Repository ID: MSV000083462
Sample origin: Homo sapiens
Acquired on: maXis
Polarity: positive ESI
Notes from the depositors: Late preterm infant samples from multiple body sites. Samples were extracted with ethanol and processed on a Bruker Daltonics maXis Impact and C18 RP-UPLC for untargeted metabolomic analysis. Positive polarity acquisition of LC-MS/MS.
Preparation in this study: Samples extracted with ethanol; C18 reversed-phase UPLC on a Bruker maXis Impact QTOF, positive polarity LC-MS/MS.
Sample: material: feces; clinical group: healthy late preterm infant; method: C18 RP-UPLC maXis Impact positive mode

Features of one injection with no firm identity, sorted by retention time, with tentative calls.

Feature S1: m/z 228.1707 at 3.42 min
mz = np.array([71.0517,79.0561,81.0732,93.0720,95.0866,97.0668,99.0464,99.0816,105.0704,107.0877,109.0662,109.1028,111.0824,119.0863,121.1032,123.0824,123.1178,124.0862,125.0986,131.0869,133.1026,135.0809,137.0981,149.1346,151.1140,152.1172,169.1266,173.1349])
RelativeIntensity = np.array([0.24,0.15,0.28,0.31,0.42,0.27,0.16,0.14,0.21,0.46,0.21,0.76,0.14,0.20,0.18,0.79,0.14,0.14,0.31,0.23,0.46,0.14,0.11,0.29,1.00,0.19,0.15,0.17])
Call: Ion C13H23O3+, likely [M+H]+ of C13H22O3; structure open. What was isolated is the M+1 isotope of that ion.

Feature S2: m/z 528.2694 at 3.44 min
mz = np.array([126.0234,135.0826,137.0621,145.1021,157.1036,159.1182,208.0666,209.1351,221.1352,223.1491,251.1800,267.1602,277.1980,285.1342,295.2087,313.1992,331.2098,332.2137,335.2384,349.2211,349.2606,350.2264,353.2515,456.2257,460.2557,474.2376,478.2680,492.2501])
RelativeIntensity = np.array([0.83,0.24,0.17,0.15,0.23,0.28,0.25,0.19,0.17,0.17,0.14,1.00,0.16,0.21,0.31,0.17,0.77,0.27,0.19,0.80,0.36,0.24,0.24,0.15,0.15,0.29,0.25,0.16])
label = ["C2H8NO3S+","","","C11H13+","","C12H15+","C7H14NO4S+","","","C17H19+","C19H23+","C15H23O4+","","","","","","","","","","","","C26H34NO4S+ (loss of H8O4)","","C26H36NO5S+ (loss of 3 H2O)","",""]
Call: Tentative composition C26H42NO8S+. This scan alone may not settle the call.

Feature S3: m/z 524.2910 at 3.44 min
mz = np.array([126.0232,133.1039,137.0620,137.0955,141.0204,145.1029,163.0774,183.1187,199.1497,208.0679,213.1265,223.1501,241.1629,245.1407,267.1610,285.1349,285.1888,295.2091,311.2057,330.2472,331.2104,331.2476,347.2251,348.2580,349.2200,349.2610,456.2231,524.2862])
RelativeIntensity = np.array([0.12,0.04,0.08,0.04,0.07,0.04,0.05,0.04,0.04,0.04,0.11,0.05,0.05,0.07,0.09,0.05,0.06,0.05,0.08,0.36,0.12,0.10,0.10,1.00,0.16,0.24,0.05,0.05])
label = ["","","C8H9O2+","C9H13O+","C6H5O4+","C11H13+","C10H11O2+","C14H15+","C15H19+","","C15H17O+","C17H19+","","C12H21O5+","C15H23O4+","C14H21O6+","C19H25O2+","","C14H31O7+","C21H32NO2+","","","C21H31O4+","C21H34NO3+","","","C22H34NO9+ (loss of C5H8)","C27H42NO9+ (precursor)"]
Call: Tentative composition C27H42NO9+. This scan alone may not settle the call.

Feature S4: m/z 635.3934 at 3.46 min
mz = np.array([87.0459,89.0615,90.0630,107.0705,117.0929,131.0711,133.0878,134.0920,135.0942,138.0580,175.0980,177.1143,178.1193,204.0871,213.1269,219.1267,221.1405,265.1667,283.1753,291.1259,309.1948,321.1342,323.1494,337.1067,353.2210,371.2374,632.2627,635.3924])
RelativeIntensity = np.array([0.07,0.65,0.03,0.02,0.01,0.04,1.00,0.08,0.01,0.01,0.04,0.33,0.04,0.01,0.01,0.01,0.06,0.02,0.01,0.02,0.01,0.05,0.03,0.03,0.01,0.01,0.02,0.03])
label = ["C4H7O2+","C4H9O2+","","","","C6H11O3+","C6H13O3+","","","","C8H15O4+","C8H17O4+","","","","","C10H21O5+","","","","","C17H21O6+","","","","","","C28H59O15+ (precursor)"]
Call: Tentatively HO-PEG14-OH, OCCOCCOCCOCCOCCOCCOCCOCCOCCOCCOCCOCCOCCOCCO (C28H58O15, [M+H]+). This scan alone may not settle the call.
Structure candidates for C28H58O15 [M+H]+, most likely first: 0.55 HO-PEG14-OH, OCCOCCOCCOCCOCCOCCOCCOCCOCCOCCOCCOCCOCCOCCO; 0.45 not listed

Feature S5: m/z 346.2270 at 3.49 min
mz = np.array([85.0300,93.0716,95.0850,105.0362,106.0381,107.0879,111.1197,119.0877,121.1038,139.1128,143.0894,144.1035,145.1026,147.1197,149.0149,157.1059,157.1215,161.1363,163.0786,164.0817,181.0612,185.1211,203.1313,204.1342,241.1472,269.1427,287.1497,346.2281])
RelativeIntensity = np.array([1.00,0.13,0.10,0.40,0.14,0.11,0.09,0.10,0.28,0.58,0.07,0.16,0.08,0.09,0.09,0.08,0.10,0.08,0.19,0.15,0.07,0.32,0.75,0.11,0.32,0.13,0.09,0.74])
label = ["C4H5O2+","C7H9+","C7H11+","","","","","C9H11+","","C9H15O+","","C7H14NO2+","C11H13+","","","","C9H17O2+","","","","","","","","","","C14H23O6+ (loss of C3H9N)",""]
Call: Likely the lipid CAR 10:1;O2 (C17H31NO6, [M+H]+).

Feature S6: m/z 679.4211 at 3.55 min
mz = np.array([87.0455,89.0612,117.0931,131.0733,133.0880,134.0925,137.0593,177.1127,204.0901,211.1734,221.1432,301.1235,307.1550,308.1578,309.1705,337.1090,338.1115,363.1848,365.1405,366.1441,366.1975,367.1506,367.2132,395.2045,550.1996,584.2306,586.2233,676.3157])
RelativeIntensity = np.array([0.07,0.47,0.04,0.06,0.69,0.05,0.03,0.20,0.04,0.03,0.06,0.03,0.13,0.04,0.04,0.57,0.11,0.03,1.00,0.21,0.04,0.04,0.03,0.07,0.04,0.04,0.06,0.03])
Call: Tentative composition C30H63O16+. This scan alone may not settle the call.

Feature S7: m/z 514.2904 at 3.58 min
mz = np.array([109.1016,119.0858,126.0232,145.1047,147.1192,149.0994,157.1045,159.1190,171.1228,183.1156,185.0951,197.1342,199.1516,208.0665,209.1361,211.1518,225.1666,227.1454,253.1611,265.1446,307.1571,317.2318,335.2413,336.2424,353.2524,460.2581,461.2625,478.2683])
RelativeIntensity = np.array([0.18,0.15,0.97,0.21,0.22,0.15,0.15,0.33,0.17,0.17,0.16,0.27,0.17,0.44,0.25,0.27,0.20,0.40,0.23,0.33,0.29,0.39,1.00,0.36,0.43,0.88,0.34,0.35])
label = ["C8H13+","C9H11+","C2H8NO3S+","C8H17S+","","C7H17OS+","C9H17S+","","C10H19S+","C14H15+","C13H13O+","","C12H23S+","C7H14NO4S+","C13H21S+","C13H23S+","","","","C15H21O4+","","","","","","C26H38NO4S+ (loss of 3 H2O)","","C26H40NO5S+ (loss of 2 H2O)"]
Call: Ion C26H44NO7S+, likely [M+H]+ of C26H43NO7S; structure open. Likely class: Steroids and steroid derivatives. This scan alone may not settle the call.
Structure candidates for C26H43NO7S [M+H]+, most likely first: 0.09 7-oxo-taurodeoxycholate, CC(CCC(=O)NCCS(=O)(=O)O)C1CCC2C3C(=O)CC4CC(O)CCC4(C)C3CC(O)C12C; 0.05 CC(CCC(=O)NCCS(=O)(=O)O)C1CCC2C3C(=O)C(O)C4CC(O)CCC4(C)C3CCC12C (in silico); 0.86 not listed

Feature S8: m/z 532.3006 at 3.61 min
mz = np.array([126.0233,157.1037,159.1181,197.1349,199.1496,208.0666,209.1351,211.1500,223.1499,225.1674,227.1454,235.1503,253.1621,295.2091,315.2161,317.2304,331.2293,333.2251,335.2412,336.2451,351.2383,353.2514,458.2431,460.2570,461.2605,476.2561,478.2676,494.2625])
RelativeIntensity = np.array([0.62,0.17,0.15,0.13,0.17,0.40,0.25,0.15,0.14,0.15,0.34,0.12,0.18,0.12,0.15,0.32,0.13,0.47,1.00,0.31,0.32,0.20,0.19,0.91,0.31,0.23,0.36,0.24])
label = ["C2H8NO3S+","C9H17S+","C12H15+","","C15H19+","C7H14NO4S+","","","","C14H25S+","","","","","C17H31O5+","","","","","","","","","C26H38NO4S+ (loss of H8O4)","","","C26H40NO5S+ (loss of 3 H2O)",""]
Call: Ion C26H46NO8S+, likely [M+H]+ of C26H45NO8S; structure open. This scan alone may not settle the call.
Structure candidates for C26H45NO8S [M+H]+, most likely first: 0.04 CC(CCC(=O)NCCS(=O)(=O)O)C1CCC2C3C(O)CC4C(O)C(O)CCC4(C)C3CC(O)C12C; 0.03 CC(CCC(=O)NCCS(=O)(=O)O)C1CCC2C3C(O)C(O)C4CC(O)CCC4(C)C3CC(O)C12C (in silico); 0.03 CC(CCC(=O)NCCS(=O)(=O)O)C1CCC2(O)C3C(O)CC4CC(O)CC(O)C4(C)C3CCC12C; 0.90 not listed

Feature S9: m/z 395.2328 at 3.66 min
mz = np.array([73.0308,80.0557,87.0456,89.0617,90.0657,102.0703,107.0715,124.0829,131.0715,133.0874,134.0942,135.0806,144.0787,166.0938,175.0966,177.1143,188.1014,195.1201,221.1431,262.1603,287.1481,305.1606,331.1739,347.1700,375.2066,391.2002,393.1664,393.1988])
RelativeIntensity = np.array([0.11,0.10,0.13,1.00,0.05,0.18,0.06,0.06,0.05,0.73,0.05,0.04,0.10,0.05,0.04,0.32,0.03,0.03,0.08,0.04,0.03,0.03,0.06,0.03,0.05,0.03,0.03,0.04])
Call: Probably not a sample metabolite as such: magnesium adduct ion, MgC18H33N3O5+.

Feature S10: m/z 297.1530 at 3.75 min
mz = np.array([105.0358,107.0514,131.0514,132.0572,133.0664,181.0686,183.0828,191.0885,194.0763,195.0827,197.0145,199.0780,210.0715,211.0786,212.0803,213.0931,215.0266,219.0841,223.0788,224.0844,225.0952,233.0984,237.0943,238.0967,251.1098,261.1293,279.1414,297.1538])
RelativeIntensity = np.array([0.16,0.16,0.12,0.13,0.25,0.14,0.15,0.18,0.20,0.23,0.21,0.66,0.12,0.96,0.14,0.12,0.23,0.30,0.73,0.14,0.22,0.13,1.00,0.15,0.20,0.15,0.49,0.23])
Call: Reads as metal adduct ion.

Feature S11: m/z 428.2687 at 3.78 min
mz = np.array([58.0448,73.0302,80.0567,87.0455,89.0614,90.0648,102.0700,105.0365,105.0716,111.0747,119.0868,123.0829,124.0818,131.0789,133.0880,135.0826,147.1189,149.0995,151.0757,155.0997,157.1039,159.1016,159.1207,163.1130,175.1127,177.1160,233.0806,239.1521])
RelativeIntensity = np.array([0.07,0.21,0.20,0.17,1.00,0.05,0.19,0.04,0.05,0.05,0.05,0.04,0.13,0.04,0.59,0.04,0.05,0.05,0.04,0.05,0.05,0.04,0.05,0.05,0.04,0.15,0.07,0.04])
label = ["","C3H5O2+","","C4H7O2+","C4H9O2+","","","","C8H9+","","C9H11+","","","","C6H13O3+","C9H11O+","C11H15+","","","","","C8H15O3+","","C11H15O+","","","C13H13O4+",""]
Call: Tentative composition C22H38NO7+. This spectrum alone may not be enough to confirm it.

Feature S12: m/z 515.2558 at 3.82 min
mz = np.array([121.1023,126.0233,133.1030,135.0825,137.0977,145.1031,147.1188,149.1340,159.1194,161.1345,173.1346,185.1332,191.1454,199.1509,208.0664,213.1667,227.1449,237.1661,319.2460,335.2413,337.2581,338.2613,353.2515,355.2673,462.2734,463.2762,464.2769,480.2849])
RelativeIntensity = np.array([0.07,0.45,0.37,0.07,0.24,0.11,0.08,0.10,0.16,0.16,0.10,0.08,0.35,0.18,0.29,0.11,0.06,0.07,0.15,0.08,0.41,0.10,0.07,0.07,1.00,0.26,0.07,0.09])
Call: Tentative composition C25H39O11+. This scan alone may not settle the call.

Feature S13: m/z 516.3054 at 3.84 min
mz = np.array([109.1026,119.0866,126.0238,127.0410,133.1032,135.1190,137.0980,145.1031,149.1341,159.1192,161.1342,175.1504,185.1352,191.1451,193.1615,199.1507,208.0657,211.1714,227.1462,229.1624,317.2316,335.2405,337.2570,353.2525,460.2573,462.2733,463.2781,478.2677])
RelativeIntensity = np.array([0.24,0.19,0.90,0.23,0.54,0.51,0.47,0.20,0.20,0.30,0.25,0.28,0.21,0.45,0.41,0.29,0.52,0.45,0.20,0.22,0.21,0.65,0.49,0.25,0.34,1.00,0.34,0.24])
label = ["C8H13+","C9H11+","C2H8NO3S+","C6H7O3+","","C10H15+","C9H13O+","C11H13+","C11H17+","","C12H17+","","","","C13H21O+","","C7H14NO4S+","C13H23O2+","","C13H25OS+","","","","","","C26H40NO4S+ (loss of 3 H2O)","",""]
Call: Tentatively taurohyocholic acid, CC(CCC(=O)NCCS(=O)(=O)O)C1CCC2C3C(O)C(O)C4CC(O)CCC4(C)C3CCC12C (C26H45NO7S, [M+H]+). Likely class: Steroids and steroid derivatives. This scan alone may not settle the call.
Structure candidates for C26H45NO7S [M+H]+, most likely first: 0.63 taurohyocholic acid, CC(CCC(=O)NCCS(=O)(=O)O)C1CCC2C3C(O)C(O)C4CC(O)CCC4(C)C3CCC12C; 0.37 not listed

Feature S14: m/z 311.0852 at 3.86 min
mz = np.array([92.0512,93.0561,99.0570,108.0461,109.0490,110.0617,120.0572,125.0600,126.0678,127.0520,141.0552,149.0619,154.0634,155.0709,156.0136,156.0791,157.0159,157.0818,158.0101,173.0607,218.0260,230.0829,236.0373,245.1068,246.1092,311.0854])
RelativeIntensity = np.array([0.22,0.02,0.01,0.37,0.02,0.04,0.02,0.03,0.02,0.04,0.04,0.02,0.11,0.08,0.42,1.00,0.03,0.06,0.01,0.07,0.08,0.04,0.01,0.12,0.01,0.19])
label = ["C6H6N+","","","C6H6NO+","","","","","","C5H7N2O2+","","","","C8H11O3+","C6H6NO2S+","","","","","","","","","C12H13N4O2+ (loss of H2O2S)","","C12H15N4O4S+ (precursor)"]
Call: [M+H]+ of C12H14N4O4S; a weak lead is Sulfadimethoxine, COc1cc(NS(=O)(=O)c2ccc(N)cc2)nc(OC)n1 or something close to it. This scan alone may not settle the call.
Structure candidates for C12H14N4O4S [M+H]+, most likely first: 0.24 Sulfadimethoxine, COc1cc(NS(=O)(=O)c2ccc(N)cc2)nc(OC)n1; 0.07 Sulfadoxine, COc1ncnc(NS(=O)(=O)c2ccc(N)cc2)c1OC; 0.03 sulphamoprine, COc1cc(OC)nc(NS(=O)(=O)c2ccc(N)cc2)n1; 0.66 not listed

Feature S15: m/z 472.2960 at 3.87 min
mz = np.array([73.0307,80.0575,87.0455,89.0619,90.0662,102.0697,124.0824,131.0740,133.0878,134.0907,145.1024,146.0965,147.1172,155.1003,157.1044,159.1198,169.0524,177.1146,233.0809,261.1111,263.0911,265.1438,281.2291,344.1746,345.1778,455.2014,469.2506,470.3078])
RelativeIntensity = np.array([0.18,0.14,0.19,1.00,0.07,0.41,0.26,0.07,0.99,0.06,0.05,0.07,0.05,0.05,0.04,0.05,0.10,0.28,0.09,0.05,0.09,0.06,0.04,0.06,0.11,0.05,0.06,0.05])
label = ["","","C4H7O2+","C4H9O2+","","","","","C6H13O3+","","C11H13+","C10H12N+","C11H15+","","","","","C8H17O4+","C13H13O4+","","","C15H21O4+","C21H29+","C16H26NO7+","","","",""]
Call: Tentative composition C24H42NO8+. This scan alone may not settle the call.

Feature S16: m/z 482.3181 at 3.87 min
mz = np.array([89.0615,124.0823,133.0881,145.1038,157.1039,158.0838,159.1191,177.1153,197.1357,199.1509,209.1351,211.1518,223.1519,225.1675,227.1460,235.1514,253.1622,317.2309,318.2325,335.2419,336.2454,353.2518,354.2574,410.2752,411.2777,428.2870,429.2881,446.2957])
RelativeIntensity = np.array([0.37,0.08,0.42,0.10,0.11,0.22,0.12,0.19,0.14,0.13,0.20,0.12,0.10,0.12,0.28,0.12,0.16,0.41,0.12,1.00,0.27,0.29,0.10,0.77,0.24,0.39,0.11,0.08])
label = ["","","","","","","C12H15+","","","C15H19+","C16H17+","","","","C16H19O+","C18H19+","C18H21O+","","","","","","","C26H36NO3+ (loss of H8O4)","","","","C26H40NO5+ (loss of 2 H2O)"]
Call: Tentative composition C26H44NO7+.
Structure candidates for C26H43NO7 [M+H]+, most likely first: 0.07 CC(CCC(=O)NCC(=O)O)C1CCC2C3C(O)C(O)C4CC(O)CCC4(C)C3CC(O)C12C (in silico); 0.05 CC(CCC(=O)NCC(=O)O)C1CCC2C3C(O)CC4C(O)C(O)CCC4(C)C3CC(O)C12C; 0.88 not listed

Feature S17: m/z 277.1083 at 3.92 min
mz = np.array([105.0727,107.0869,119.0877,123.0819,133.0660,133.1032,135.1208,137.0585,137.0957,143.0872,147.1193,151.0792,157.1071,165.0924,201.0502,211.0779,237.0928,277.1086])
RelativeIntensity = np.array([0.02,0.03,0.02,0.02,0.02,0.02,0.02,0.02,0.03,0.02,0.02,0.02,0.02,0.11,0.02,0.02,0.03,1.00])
label = ["","C8H11+","C9H11+","C8H11O+","C9H9O+","C10H13+","","","","C11H11+","C11H15+","","","C10H13O2+","","","","C13H18NaO5+ (precursor)"]
Call: Tentative composition C13H18NaO5+. This scan alone may not settle the call.

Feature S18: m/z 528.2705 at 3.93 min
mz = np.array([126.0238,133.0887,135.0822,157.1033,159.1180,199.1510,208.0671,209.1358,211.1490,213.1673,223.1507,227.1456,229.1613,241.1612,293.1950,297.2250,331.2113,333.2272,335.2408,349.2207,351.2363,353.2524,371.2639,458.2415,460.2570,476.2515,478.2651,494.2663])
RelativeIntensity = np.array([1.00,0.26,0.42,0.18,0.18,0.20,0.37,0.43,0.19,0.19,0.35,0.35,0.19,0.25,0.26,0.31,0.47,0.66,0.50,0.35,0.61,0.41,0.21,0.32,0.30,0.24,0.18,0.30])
label = ["C2H8NO3S+","","C9H11O+","","C12H15+","","","C13H21S+","C16H19+","C13H25S+","","","","","","","","","","","","","C21H39O3S+","","","","",""]
Call: Tentative composition C26H42NO8S+. This scan alone may not settle the call.

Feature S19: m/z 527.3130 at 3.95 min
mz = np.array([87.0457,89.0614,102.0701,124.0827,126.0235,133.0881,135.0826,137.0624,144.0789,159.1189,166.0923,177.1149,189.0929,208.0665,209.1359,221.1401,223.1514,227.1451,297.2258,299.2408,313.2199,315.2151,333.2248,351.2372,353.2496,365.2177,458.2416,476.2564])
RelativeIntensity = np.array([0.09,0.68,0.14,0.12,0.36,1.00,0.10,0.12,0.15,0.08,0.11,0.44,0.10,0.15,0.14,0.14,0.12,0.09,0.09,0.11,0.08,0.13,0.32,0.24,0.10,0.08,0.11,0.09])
label = ["C4H7O2+","C4H9O2+","","","","C6H13O3+","C9H11O+","","","C12H15+","","C8H17O4+","C12H13O2+","","","C10H21O5+","C17H19+","C16H19O+","","C21H31O+","","C17H31O5+","C17H33O6+","C17H35O7+","","C17H33O8+","",""]
Call: Tentative composition C24H47O12+. This scan alone may not settle the call.
